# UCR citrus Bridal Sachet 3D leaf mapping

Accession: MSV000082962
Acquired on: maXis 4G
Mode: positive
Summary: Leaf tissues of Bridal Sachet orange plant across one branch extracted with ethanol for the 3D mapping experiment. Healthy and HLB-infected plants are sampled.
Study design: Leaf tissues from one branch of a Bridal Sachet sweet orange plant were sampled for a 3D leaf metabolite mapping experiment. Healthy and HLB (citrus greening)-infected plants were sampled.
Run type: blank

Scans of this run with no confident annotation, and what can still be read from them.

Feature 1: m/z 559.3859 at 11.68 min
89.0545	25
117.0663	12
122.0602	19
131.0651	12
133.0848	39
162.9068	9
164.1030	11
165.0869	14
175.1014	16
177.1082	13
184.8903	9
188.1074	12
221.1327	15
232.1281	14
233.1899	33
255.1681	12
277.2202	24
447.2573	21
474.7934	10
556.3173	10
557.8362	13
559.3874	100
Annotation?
Best ion formula, uncertain: C30H55O9+. This scan alone may not settle the call.

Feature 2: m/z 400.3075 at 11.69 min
121.0613	20
129.9927	3
133.0870	6
134.0890	5
149.0950	4
163.1096	3
165.0898	16
209.1158	4
211.0229	3
271.1535	100	C14H23O5+ loss of C8H19N
272.1555	4
273.1543	3
287.1776	4
302.8217	3
316.1361	3
321.2507	3
329.0986	3
351.8399	4
383.2818	47
384.2833	10
385.2889	4
400.3082	5	C22H42NO5+ precursor
Best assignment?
[M+NH4]+ of C22H38O5; best candidate, uncertain: Triton X-45(n=4), CC(C)(C)CC(C)(C)c1ccc(OCCOCCOCCOCCO)cc1.
Possible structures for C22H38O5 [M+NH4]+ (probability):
68% Triton X-45(n=4), CC(C)(C)CC(C)(C)c1ccc(OCCOCCOCCOCCO)cc1
32% none of these

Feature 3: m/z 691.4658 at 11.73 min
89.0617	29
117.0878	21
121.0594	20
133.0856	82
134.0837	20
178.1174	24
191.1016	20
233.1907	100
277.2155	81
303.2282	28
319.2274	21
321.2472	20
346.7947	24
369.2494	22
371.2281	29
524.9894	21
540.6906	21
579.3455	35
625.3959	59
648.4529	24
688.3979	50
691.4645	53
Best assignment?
Best ion formula, uncertain: C36H67O12+. This scan alone may not settle the call. Some main peaks are unassigned, so the spectrum may be mixed.

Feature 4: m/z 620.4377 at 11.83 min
89.0554	5
121.0638	3
133.0825	9
147.0791	2	C10H11O+
165.0899	3
175.0962	1
177.1105	4
209.1166	2	C12H17O3+
221.1355	1
233.1895	7
234.1943	2
277.2151	7
278.2207	2
309.1875	1
321.2431	3	C20H33O3+
491.2843	3	C24H43O10+ loss of C8H19N
492.2981	1
559.3812	1
603.4104	29	C32H59O10+ loss of NH3
604.4138	11
605.4173	3
620.4379	100	C32H62NO10+ precursor
Identity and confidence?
[M+NH4]+ of C32H58O10; best candidate, uncertain: Igepal CA, CC(C)(C)CC(C)(C)c1ccc(OCCOCCOCCOCCOCCOCCOCCOCCOCCO)cc1. Class: Benzene and substituted derivatives.
Possible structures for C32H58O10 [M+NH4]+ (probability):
60% Igepal CA, CC(C)(C)CC(C)(C)c1ccc(OCCOCCOCCOCCOCCOCCOCCOCCOCCO)cc1
13% CCCCCCCCc1ccc(OCCOCCOCCOCCOCCOCCOCCOCCOCCO)cc1
27% none of these

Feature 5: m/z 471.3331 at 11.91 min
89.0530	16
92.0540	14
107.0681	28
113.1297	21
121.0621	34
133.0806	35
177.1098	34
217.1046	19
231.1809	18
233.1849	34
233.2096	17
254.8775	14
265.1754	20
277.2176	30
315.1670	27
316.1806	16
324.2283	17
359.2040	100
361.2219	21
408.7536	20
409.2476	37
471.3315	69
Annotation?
Best ion formula, uncertain: C26H47O7+. This scan alone may not settle the call. Some main peaks are unassigned, so the spectrum may be mixed.

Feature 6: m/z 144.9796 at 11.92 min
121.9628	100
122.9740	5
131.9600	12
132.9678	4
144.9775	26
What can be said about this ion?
Reads as inorganic or metal-containing ion. This scan alone may not settle the call.

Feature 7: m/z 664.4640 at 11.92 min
89.0555	5
121.0629	2
133.0838	6
147.0769	2
149.0929	2
165.0886	1
177.1115	4
209.1175	1	C12H17O3+
221.1381	2	C10H21O5+
233.1899	8
234.1947	1
277.2156	8
278.2206	1
321.2443	2
365.2696	1
397.2412	1
535.3101	2	C26H47O11+ loss of C8H19N
647.4371	22	C34H63O11+ loss of NH3
648.4404	7
649.4401	2
650.4496	1
664.4648	100	C34H66NO11+ precursor
What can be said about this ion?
[M+NH4]+ of C34H62O11; best candidate, uncertain: Oxtoxynol-10, CC(C)(C)CC(C)(C)c1ccc(OCCOCCOCCOCCOCCOCCOCCOCCOCCOCCO)cc1.
Possible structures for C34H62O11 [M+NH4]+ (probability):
60% Oxtoxynol-10, CC(C)(C)CC(C)(C)c1ccc(OCCOCCOCCOCCOCCOCCOCCOCCOCCOCCO)cc1
10% CCCCCCCCc1ccc(OCCOCCOCCOCCOCCOCCOCCOCCOCCOCCO)cc1
4% CCCCCC(C)(C)c1ccc(OCCOCCOCCOCCOCCOCCOCCOCCOCCOCCO)cc1
26% none of these

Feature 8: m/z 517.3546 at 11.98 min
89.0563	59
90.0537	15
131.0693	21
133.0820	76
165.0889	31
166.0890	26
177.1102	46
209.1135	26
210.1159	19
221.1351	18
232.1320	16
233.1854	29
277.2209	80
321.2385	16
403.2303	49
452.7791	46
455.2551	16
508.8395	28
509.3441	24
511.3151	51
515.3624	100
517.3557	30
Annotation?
Best ion formula, uncertain: C28H51O8+. The selected precursor is its M+2 isotope peak.

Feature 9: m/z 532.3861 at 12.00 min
89.0553	16
121.0617	10
133.0830	16
147.0788	4	C10H11O+
149.0921	3
165.0894	6
166.0912	2
177.1124	10
209.1171	3	C12H17O3+
221.1384	3
233.1895	20
234.1897	3
277.2169	21
278.2187	4
321.2436	3
359.2095	2
403.2342	18	C20H35O8+ from *c1ccc(OCCOCCOCCOCCOCCOCCOCCO)cc1
404.2416	2
515.3605	67	C28H51O8+ loss of NH3
516.3632	25
517.3616	3
532.3862	100	C28H54NO8+ precursor
What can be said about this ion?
Likely CC(C)(C)CC(C)(C)c1ccc(OCCOCCOCCOCCOCCOCCOCCO)cc1 (C28H50O8, [M+NH4]+).
Possible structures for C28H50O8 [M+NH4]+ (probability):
76% CC(C)(C)CC(C)(C)c1ccc(OCCOCCOCCOCCOCCOCCOCCO)cc1
4% CCCCCC(C)(C)c1ccc(OCCOCCOCCOCCOCCOCCOCCO)cc1
20% none of these

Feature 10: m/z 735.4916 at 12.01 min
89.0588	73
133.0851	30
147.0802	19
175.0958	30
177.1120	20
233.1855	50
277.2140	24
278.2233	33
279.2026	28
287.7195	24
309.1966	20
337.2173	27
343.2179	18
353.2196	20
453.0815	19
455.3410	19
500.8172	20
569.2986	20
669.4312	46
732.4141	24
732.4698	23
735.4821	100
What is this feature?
Best ion formula, uncertain: C38H71O13+. This scan alone may not settle the call.

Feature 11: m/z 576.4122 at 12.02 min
87.0385	1
89.0550	7
121.0606	4
133.0831	8
147.0779	2
165.0898	3
177.1109	4
209.1173	1
211.1326	1
221.1397	1
233.1908	8
234.1935	2
259.2076	1
277.2149	7
278.2193	2
321.2452	2
447.2612	6	C22H39O9+ from *c1ccc(OCCOCCOCCOCCOCCOCCOCCOCCO)cc1
448.2613	1
559.3844	39	C30H55O9+ loss of NH3
560.3882	12
561.3932	2
576.4119	100	C30H58NO9+ precursor
Which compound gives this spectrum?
Likely Anapoe-X-114, CC(C)(C)CC(C)(C)c1ccc(OCCOCCOCCOCCOCCOCCOCCOCCO)cc1 (C30H54O9, [M+NH4]+).
Possible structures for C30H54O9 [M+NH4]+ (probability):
75% Anapoe-X-114, CC(C)(C)CC(C)(C)c1ccc(OCCOCCOCCOCCOCCOCCOCCOCCO)cc1
4% CCCCCCCCc1ccc(OCCOCCOCCOCCOCCOCCOCCOCCO)cc1
21% none of these

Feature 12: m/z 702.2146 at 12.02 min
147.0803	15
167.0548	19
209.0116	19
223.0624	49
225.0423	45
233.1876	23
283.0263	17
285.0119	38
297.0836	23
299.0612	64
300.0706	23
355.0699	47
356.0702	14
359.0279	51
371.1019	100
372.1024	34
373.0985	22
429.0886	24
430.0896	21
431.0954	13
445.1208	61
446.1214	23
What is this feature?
Reads as siloxane background ion. This scan alone may not settle the call.

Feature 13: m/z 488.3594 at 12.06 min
89.0550	13
121.0614	14
133.0836	15
147.0788	4
165.0859	9
177.1076	8
209.1179	3
233.1911	18
234.1898	3
253.1404	3
271.1518	6	C14H23O5+
277.2173	15
278.2187	4
315.1853	3
321.2375	4
359.2082	35	C18H31O7+ from *c1ccc(OCCOCCOCCOCCOCCOCCO)cc1
360.2104	5
471.3341	100	C26H47O7+ loss of NH3
471.3926	3
472.3365	31
473.3325	3
488.3599	98	C26H50NO7+ precursor
What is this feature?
Likely CC(C)(C)CC(C)(C)c1ccc(OCCOCCOCCOCCOCCOCCO)cc1 (C26H46O7, [M+NH4]+).
Possible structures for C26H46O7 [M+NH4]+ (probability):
75% CC(C)(C)CC(C)(C)c1ccc(OCCOCCOCCOCCOCCOCCO)cc1
25% none of these

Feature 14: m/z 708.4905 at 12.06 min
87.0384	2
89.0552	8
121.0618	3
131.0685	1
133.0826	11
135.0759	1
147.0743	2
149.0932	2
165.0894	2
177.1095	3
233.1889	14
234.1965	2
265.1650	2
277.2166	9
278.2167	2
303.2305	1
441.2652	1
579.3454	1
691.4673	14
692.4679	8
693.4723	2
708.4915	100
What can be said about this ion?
The ion is C36H70NO12+. This scan alone may not settle the call.

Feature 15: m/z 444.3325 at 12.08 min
89.0535	9
121.0625	12
133.0831	14
147.0775	4
165.0892	14
177.1081	5
209.1139	3
227.1311	3
233.1890	10
234.1932	3
277.2116	7
315.1100	2
315.1797	73	C16H27O6+ from *c1ccc(OCCOCCOCCOCCOCCO)cc1
316.1829	17
321.2436	3
427.3050	100	C24H43O6+ loss of NH3
428.3099	22
429.3119	4
442.3064	3
444.3342	35	C24H46NO6+ precursor
What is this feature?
Likely CC(C)(C)CC(C)(C)c1ccc(OCCOCCOCCOCCOCCO)cc1 (C24H42O6, [M+NH4]+). This scan alone may not settle the call.
Possible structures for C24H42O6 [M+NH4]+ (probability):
72% CC(C)(C)CC(C)(C)c1ccc(OCCOCCOCCOCCOCCO)cc1
28% none of these

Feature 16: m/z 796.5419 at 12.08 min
87.0414	2
89.0548	8
133.0822	12
147.0766	2
165.0916	2
175.0944	2	C8H15O4+
177.1084	4
199.0958	2	C10H15O4+
216.0817	2	C16H10N+
221.1351	2
233.1885	14
234.1955	3
277.2175	12
279.1618	2
321.2425	2	C20H33O3+
376.2029	2	C28H26N+
625.3799	2	C30H57O13+ loss of C10H21NO
626.3908	2
779.5100	9	C40H75O14+ loss of NH3
780.5190	5
794.5865	4
796.5447	100	C40H78NO14+ precursor
Annotation?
[M+NH4]+ of C40H74O14; a weak lead is Triton X-100.13, CC(C)(C)CC(C)(C)c1ccc(OCCOCCOCCOCCOCCOCCOCCOCCOCCOCCOCCOCCOCCO)cc1 or something close to it.
Possible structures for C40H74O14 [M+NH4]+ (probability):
49% Triton X-100.13, CC(C)(C)CC(C)(C)c1ccc(OCCOCCOCCOCCOCCOCCOCCOCCOCCOCCOCCOCCOCCO)cc1
11% CCCCCCCCc1ccc(OCCOCCOCCOCCOCCOCCOCCOCCOCCOCCOCCOCCOCCO)cc1
40% none of these

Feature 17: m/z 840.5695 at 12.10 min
87.0398	8
89.0544	7
121.0619	3
133.0828	14
165.0874	4
177.1093	8
209.1147	4	C12H17O3+
221.1437	3
233.1898	37
234.1887	6
277.2221	14
290.1296	4
304.2474	3	C16H34NO4+
463.2531	4	C22H39O10+
464.8902	3
523.2725	3	C24H43O12+
669.4199	6
670.4302	3	C32H64NO13+ loss of C10H18O2
773.4235	4
823.5338	15	C42H79O15+ loss of NH3
824.5458	5
840.5697	100	C42H82NO15+ precursor
What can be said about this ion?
Best ion formula, uncertain: C42H82NO15+. This scan alone may not settle the call.
Possible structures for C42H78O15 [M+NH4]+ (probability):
6% CCCCCCCCc1ccc(OCCOCCOCCOCCOCCOCCOCCOCCOCCOCCOCCOCCOCCOCCO)cc1
5% Triton X-100.14, CC(C)(C)CC(C)(C)c1ccc(OCCOCCOCCOCCOCCOCCOCCOCCOCCOCCOCCOCCOCCOCCO)cc1
89% none of these

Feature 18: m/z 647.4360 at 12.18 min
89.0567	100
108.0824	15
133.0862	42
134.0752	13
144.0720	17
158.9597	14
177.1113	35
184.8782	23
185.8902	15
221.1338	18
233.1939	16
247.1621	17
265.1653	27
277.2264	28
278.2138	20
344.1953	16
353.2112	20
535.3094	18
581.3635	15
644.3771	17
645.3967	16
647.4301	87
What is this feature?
Best ion formula, uncertain: C34H63O11+. This scan alone may not settle the call. Some main peaks are unassigned, so the spectrum may be mixed.

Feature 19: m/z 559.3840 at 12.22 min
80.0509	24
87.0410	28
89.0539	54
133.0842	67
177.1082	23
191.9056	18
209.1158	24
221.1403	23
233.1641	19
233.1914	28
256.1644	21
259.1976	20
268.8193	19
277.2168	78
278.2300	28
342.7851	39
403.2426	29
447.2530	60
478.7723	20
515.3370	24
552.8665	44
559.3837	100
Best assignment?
Best ion formula, uncertain: C30H55O9+. This scan alone may not settle the call. Some main peaks are unassigned, so the spectrum may be mixed.

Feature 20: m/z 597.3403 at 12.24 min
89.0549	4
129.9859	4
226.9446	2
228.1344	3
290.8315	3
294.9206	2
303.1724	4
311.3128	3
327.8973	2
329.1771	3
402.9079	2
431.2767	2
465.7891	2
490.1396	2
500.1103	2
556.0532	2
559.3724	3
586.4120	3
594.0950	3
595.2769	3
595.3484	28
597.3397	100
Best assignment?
The ion is C30H54KO9+. This ion alone may not settle the call.

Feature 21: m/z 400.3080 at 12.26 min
89.0535	6
121.0614	11
133.0817	3
147.0771	2
149.0958	4
165.0579	2
165.0888	9
209.1171	8	C12H17O3+ loss of C10H25NO2
209.9134	2
225.9658	2
228.1277	3
233.1426	2
233.1976	11
271.1544	100	C14H23O5+ loss of C8H19N
272.1561	18
284.8148	3
383.2771	45	C22H39O5+ loss of NH3
384.2804	12
398.2183	3
398.2650	3
Identity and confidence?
[M+NH4]+ of C22H38O5; best candidate, uncertain: Triton X-45(n=4), CC(C)(C)CC(C)(C)c1ccc(OCCOCCOCCOCCO)cc1.
Possible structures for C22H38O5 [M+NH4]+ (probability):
65% Triton X-45(n=4), CC(C)(C)CC(C)(C)c1ccc(OCCOCCOCCOCCO)cc1
3% CCCCCC(C)(C)c1ccc(OCCOCCOCCOCCO)cc1
32% none of these

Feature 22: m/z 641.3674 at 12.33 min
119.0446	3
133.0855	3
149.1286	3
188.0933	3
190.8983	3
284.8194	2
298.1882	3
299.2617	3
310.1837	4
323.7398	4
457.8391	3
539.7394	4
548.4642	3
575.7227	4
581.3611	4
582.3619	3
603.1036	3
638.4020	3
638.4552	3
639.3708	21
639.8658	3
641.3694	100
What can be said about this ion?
The ion is C32H58KO10+. This ion alone may not settle the call.
